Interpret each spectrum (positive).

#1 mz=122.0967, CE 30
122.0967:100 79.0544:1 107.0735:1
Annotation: C8H12N+; most likely C8H11N as [M+H]+. No structure assigned. This scan alone may not settle the call. RT = 349 s.
Candidates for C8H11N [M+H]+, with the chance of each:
  2,4,6-Trimethylpyridine, Cc1cc(C)nc(C)c1 0.37
  2,6-Xylidine, Cc1cccc(C)c1N 0.03
  not listed 0.60
Peak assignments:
  79.0544 C6H7+
  107.0735 C7H9N+•
  122.0967 precursor

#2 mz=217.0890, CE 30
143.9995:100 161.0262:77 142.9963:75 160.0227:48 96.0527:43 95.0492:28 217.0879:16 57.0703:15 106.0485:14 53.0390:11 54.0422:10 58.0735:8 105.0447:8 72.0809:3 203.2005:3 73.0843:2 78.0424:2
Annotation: Probably not a sample metabolite as such: magnesium adduct ion, MgC4H16N3O4Na+. RT = 352 s

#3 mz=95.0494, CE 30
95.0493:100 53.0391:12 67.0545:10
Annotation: C6H7O+; most likely C6H6O as [M+H]+. No structure assigned. RT = 351 s.
Candidates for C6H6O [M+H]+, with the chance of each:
  Phenol, Oc1ccccc1 0.41
  bicyclo[2.2.0]hex-5-en-2-one, O=C1CC2C=CC12 0.04
  not listed 0.55
Peak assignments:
  53.0391 C4H5+
  67.0545 C5H7+
  95.0493 precursor

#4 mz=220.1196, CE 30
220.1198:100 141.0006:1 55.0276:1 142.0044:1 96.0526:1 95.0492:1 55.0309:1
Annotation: Composition C10H14N5O+; not identified further. This scan alone may not settle the call. RT = 350 s

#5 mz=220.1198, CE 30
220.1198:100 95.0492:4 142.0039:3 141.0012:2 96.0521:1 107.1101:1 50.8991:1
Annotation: Composition C10H14N5O+; not identified further. This scan alone may not settle the call. RT = 354 s

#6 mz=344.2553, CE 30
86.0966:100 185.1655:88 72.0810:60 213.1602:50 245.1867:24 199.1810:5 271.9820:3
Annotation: Tentatively Val-Leu-Ile, CCC(C)C(NC(=O)C(CC(C)C)NC(=O)C(N)C(C)C)C(=O)O or a related isomer (C17H33N3O4, [M+H]+). Likely class: Polypeptides. RT = 352 s.
Candidates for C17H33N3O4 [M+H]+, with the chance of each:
  Val-Ile-Ile, CCC(C)C(NC(=O)C(NC(=O)C(N)C(C)C)C(C)CC)C(=O)O 0.06
  Val-Ile-Leu, CCC(C)C(NC(=O)C(N)C(C)C)C(=O)NC(CC(C)C)C(=O)O 0.04
  Val-Leu-Ile, CCC(C)C(NC(=O)C(CC(C)C)NC(=O)C(N)C(C)C)C(=O)O 0.03
  not listed 0.87
Peak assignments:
  72.0810 C4H10N+
  86.0966 C5H12N+
  185.1655 C10H21N2O+
  199.1810 C11H23N2O+
  213.1602 C11H21N2O2+
  245.1867 C12H25N2O3+

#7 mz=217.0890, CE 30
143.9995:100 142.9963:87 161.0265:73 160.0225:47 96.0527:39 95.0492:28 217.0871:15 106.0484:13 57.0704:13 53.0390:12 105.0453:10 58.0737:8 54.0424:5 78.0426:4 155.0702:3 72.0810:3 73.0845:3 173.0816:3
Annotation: Probably not a sample metabolite as such: magnesium adduct ion, MgC4H16N3O4Na+. RT = 349 s

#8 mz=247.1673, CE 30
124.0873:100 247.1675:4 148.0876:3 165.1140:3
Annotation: Best ion formula, uncertain: C12H19N6+. RT = 351 s.
Peak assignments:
  124.0873 C6H10N3+
  247.1675 precursor

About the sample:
Organism or sample type: Homo sapiens
Instrument: Thermo Q Exactive Plus Orbitrap
Sample metadata: method: HILIC, positive mode; time: time point 1; material: jejunum lumen supernatant; factor: Time point 1
Title: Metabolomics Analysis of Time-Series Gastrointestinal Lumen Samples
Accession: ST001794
